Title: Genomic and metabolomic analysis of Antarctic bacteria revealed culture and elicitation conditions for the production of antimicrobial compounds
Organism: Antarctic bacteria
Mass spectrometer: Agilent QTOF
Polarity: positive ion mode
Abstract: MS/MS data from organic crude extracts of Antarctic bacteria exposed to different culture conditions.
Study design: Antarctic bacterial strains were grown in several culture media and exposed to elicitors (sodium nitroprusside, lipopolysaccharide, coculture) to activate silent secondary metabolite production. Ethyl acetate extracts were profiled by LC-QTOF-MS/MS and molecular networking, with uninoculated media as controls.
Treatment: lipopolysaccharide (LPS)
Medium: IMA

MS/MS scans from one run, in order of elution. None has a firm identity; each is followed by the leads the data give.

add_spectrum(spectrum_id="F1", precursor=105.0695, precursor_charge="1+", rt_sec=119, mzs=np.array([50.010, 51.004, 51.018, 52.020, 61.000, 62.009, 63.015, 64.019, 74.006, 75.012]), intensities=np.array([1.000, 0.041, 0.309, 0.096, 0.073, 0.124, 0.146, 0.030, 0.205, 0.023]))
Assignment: Ion formula C8H9+; adduct and structure open. Some main peaks are unassigned, so the spectrum may be mixed.

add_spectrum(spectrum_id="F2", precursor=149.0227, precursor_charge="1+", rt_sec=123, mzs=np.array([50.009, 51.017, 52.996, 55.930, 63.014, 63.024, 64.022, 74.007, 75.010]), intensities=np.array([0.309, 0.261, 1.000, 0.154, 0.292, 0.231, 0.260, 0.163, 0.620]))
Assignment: Ion formula probably C8H5O3+. A better scan would help confirm this. Some main peaks are unassigned, so the spectrum may be mixed.

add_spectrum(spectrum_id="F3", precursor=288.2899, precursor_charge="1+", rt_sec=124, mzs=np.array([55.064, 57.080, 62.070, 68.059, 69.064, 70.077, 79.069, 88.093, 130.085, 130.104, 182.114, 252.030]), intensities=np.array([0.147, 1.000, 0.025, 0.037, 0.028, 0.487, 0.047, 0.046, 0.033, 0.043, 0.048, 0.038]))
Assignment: Ion formula probably C17H38NO2+. A better scan would help confirm this. Some main peaks are unassigned, so the spectrum may be mixed.

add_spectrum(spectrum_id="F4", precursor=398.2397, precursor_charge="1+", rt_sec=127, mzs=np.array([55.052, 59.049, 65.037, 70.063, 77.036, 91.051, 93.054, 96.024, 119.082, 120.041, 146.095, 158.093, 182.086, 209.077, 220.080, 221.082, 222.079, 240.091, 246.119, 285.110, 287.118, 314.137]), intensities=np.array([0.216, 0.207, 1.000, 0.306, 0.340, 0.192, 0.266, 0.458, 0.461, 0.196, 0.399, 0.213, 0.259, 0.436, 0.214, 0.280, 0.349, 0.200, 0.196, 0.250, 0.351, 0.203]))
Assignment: C21H33N3NaO3+; most likely C21H33N3O3 as [M+Na]+. No structure assigned. Another ion of the same compound would help confirm this. Confidence 0.74.
Peak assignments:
  55.052 = C4H7+
  59.049 = C3H7O+
  93.054 = C3H9O3+
  146.095 = C10H12N+
  246.119 = C11H17N3NaO2+

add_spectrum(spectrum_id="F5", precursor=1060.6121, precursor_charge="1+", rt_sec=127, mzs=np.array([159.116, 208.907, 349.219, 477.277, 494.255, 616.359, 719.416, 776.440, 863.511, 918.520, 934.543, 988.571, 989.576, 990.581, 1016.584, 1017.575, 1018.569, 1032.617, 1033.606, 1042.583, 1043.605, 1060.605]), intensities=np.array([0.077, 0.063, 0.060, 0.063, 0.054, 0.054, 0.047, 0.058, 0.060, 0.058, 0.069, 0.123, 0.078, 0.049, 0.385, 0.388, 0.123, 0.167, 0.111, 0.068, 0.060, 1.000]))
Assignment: Mass differences fit HCN to 1033.606, CO to 1032.617, C3H6 to 1018.569. No confident formula. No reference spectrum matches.

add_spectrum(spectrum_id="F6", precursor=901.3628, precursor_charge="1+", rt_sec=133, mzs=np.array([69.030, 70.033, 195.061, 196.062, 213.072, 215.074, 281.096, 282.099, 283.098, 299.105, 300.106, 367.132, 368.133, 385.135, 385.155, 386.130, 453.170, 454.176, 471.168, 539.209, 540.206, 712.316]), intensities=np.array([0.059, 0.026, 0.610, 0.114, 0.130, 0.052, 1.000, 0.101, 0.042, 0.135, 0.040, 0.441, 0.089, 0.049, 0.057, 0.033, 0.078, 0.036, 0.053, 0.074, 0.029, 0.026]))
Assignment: [M+Na]+ of C40H62O21, probably CC(O)CC(=O)OC(C)CC(=O)OC(C)CC(=O)OC(C)CC(=O)OC(C)CC(=O)OC(C)CC(=O)OC(C)CC(=O)OC(C)CC(=O)OC(C)CC(=O)OC(C)CC(=O)O. Class: Carboxylic acids and derivatives. Confidence 0.73.
Chance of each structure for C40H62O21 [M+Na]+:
  CC(O)CC(=O)OC(C)CC(=O)OC(C)CC(=O)OC(C)CC(=O)OC(C)CC(=O)OC(C)CC(=O)OC(C)CC(=O)OC(C)CC(=O)OC(C)CC(=O)OC(C)CC(=O)O 0.73
  something else 0.27
Peak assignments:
  69.030 = C2H6NaO+
  195.061 = C8H12NaO4+
  213.072 = C8H14NaO5+
  215.074 = C6H15O8+
  385.135 = C14H25O12+

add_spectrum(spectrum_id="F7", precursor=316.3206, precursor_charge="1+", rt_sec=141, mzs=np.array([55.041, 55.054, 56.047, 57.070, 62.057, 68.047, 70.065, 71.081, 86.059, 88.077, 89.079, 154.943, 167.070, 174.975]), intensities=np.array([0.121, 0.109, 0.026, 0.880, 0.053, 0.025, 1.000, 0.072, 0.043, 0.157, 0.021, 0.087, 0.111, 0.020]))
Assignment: [M+H]+ of C19H41NO2; a weak lead is 2-[2-hydroxyethyl(pentadecyl)amino]ethanol, CCCCCCCCCCCCCCCN(CCO)CCO or something close to it. Confidence 0.55.
Chance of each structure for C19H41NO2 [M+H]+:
  2-[2-hydroxyethyl(pentadecyl)amino]ethanol, CCCCCCCCCCCCCCCN(CCO)CCO 0.55
  something else 0.45
Peak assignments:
  55.054 = C4H7+
  57.070 = C4H9+
  70.065 = C4H8N+
  86.059 = C4H8NO+

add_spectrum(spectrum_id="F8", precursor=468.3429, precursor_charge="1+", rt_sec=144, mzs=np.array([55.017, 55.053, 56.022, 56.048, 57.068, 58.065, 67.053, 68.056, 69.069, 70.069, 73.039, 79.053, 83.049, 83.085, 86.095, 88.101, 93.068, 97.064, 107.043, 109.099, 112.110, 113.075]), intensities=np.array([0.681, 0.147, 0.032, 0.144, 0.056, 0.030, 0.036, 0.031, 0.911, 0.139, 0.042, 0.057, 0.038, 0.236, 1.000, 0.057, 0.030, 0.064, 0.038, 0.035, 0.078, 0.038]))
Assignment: Small ions: 112.110 C7H14N+, 86.095 C5H12N+, 83.085 C6H11+, 69.069 C5H9+, 57.068 C4H9+, 56.048 C3H6N+, 55.053 C4H7+, 55.017 C3H3O+. Often a marker: 86.095 (leucine or isoleucine immonium); isomers are possible. Candidate ion formulas, none certain: C30H46NO3+, score 0.27; C25H46N3O5+, score 0.09. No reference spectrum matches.
